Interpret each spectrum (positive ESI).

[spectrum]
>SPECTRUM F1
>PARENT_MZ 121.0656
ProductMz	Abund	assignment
103.0538	999	C8H7+
104.0579	84
Call: Tentative composition C8H9O+. Observed at 75 s. Collision energy 15.

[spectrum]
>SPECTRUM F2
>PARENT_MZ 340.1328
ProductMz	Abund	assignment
189.0692	999	C7H13N2O2S+
107.0499	324	C7H7O+
160.0417	244	C6H10NO2S+
114.0368	244	C5H8NS+
323.1063	168	C15H19N2O4S+
122.0602	129	C7H8NO+
126.0375	106	C6H8NS+
163.0875	98	C9H11N2O+
148.1124	88	C10H14N+
191.0641	82	C10H11N2S+
133.0293	82	C8H5O2+
143.0641	74	C6H11N2S+
190.0745	67
163.0593	65
162.0564	56	C9H8NO2+
305.0944	55	C15H17N2O3S+
115.0499	55	C4H7N2O2+
190.0681	49	C11H12NS+
164.0714	48	C9H10NO2+
306.1035	41
135.0398	40
116.0572	40
159.0919	39
281.1354	36
148.0767	35
126.0905	33
110.0693	31
191.0842	31
294.1001	27
325.1212	27
168.1046	25
180.9817	25
121.0640	25
135.0623	25
144.0461	25
151.0200	25
Call: Tentatively CC1(C)SC(CNC(=O)C(N)c2ccc(O)cc2)NC1C(=O)O (C15H21N3O4S, [M+H]+). Likely class: Carboxylic acids and derivatives. Observed at 108 s. Collision energy 15.
Possible structures for C15H21N3O4S [M+H]+ (probability): CC1(C)SC(CNC(=O)C(N)c2ccc(O)cc2)NC1C(=O)O, p=0.58; other, p=0.42

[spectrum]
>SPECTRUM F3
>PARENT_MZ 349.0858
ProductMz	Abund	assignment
134.0609	999	C8H8NO+
137.0072	663
114.0019	584	C4H4NOS+
116.0498	356	C8H6N+
178.0318	294	C9H8NOS+
206.0284	277	C10H8NO2S+
211.0697	272	C9H11N2O4+
146.0598	268	C9H8NO+
114.0360	250	C5H8NS+
189.1113	233
177.0655	229	C9H9N2O2+
126.9493	211
293.0544	193
110.9787	185
140.0171	162	C6H6NOS+
131.0607	158	C8H7N2+
128.0519	154	C6H10NS+
144.0414	154
190.0572	154
199.0121	149
210.0810	149
103.0042	145
100.0221	141	C4H6NS+
137.0708	136	C7H9N2O+
201.0060	136
317.1106	136
111.9795	132
119.0518	127	C5H11OS+
127.0277	127
182.0264	127	C8H8NO2S+
139.9784	123
150.0410	123	C4H8NO5+
217.0192	123
269.1144	114
107.0505	110	C7H7O+
235.0282	109
Call: Likely formula C16H16N2O5S ([M+H]+, ion C16H17N2O5S+). A better scan would help confirm this. Observed at 69 s. Collision energy 15.

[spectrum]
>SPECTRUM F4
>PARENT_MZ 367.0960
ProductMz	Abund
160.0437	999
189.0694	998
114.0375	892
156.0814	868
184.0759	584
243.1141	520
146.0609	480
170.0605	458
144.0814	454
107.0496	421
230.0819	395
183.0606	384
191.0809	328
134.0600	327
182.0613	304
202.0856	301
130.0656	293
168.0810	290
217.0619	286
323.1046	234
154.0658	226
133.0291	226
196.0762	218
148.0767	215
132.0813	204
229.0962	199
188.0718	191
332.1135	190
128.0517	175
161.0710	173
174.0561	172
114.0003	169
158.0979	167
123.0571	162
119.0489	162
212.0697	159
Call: Neutral losses: CO2 to 323.1046. Low-mass fragments fit 156.0814 C11H10N+, 144.0814 C10H10N+, 132.0813 C9H10N+, 130.0656 C9H8N+. Possible markers: 130.0656 (indole methylene). Ranked ion formulas (unconfirmed): C16H19N2O6S+ 0.31. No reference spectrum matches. Observed at 105 s. Collision energy 15.

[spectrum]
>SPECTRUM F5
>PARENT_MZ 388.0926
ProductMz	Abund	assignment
122.0598	999	C7H8NO+
182.0240	989
212.0394	177	C9H10NO3S+
144.0419	174
189.0632	168	C8H10N2NaO2+
316.1075	168	C14H19N3NaO2S+
148.0181	154
388.0915	151	C16H19N3NaO5S+ precursor
107.0508	145
169.9884	145	C4H5NNaO3S+
328.1064	137
256.0999	131
268.0422	120
110.0574	117
180.9767	114
115.0368	111	C3H8NaO3+
157.0069	111	C5H5N2O2S+
134.0606	108	C8H8NO+
151.0009	105	C5H4NaO4+
267.0341	103	C12H11O5S+
174.0473	103
253.0578	103	C12H10N2NaO3+
136.9290	102
123.0614	100
152.0683	91	C6H11NNaO2+
256.0223	91	C11H7NNaO5+
327.0744	88
328.0723	88	C14H15N3NaO3S+
282.1235	86
116.0335	85	C4H6NO3+
149.0231	83	C8H5O3+
109.9914	83	CH4NO3S+
180.9508	83
183.0234	83
371.0717	80
134.0025	80
Call: [M+Na]+ of C16H19N3O5S; a weak lead is Amoxicillin, CC1(C)SC2C(NC(=O)C(N)c3ccc(O)cc3)C(=O)N2C1C(=O)O or something close to it. Observed at 54 s. Collision energy 15.
Possible structures for C16H19N3O5S [M+Na]+ (probability): Amoxicillin, CC1(C)SC2C(NC(=O)C(N)c3ccc(O)cc3)C(=O)N2C1C(=O)O, p=0.58; other, p=0.42

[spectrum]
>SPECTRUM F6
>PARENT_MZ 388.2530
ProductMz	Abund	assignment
133.0862	999	C6H13O3+
371.2260	408	C16H35O9+
137.0591	394	C8H9O2+
177.1113	322	C8H17O4+
311.1161	107
327.2055	72
372.2301	70
211.1313	65	C12H19O3+
371.3391	65
216.0975	63
333.2101	63
179.0686	59
175.1476	58	C13H19+
221.1357	47
103.0413	45
178.1160	44
283.1765	42	C12H27O7+
310.1164	40
205.9597	39
122.0355	38
152.1017	37
153.0914	37
256.0230	37
305.0756	37
282.0089	34
360.8444	34
128.9837	33
267.1790	32
344.2234	32
136.0876	31
158.9192	31
185.0994	31
365.7946	31
149.0251	31
301.0048	29
249.1126	28
Call: [M+NH4]+ of C16H34O9, probably Octaethylene glycol, OCCOCCOCCOCCOCCOCCOCCOCCO. Observed at 135 s. Collision energy 15.
Possible structures for C16H34O9 [M+NH4]+ (probability): Octaethylene glycol, OCCOCCOCCOCCOCCOCCOCCOCCO, p=0.83; other, p=0.17

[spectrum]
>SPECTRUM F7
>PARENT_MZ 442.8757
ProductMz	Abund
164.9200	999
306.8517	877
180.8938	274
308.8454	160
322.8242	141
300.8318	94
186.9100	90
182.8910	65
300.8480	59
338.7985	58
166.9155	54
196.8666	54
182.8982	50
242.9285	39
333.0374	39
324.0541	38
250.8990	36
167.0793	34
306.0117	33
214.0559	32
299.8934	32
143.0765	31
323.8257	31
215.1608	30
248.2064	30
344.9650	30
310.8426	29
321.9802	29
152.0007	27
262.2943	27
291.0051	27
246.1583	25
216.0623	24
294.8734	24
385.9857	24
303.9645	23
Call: Likely inorganic or metal-containing ion. Observed at 37 s. Collision energy 15.

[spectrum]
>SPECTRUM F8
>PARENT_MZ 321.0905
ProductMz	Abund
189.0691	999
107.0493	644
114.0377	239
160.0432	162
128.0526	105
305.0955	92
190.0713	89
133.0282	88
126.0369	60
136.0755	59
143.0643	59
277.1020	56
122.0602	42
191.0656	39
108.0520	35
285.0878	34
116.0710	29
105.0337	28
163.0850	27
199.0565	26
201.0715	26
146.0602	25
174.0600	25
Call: Ranked ion formulas (unconfirmed): C15H17N2O4S+ 0.75. The first would be C15H16N2O4S as [M+H]+. If C15H17N2O4S+: fragments: 277.1020 C14H17N2O2S+, 189.0691 C7H13N2O2S+, 160.0432 C6H10NO2S+, 143.0643 C6H11N2S+, 136.0755 C8H10NO+, 133.0282 C8H5O2+, 128.0526 C6H10NS+, 126.0369 C6H8NS+, 122.0602 C7H8NO+, 114.0377 C5H8NS+, 107.0493 C7H7O+. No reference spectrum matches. Observed at 112 s. Collision energy 15.

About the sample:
Mass spectrometer: Waters SYNAPT G2-S
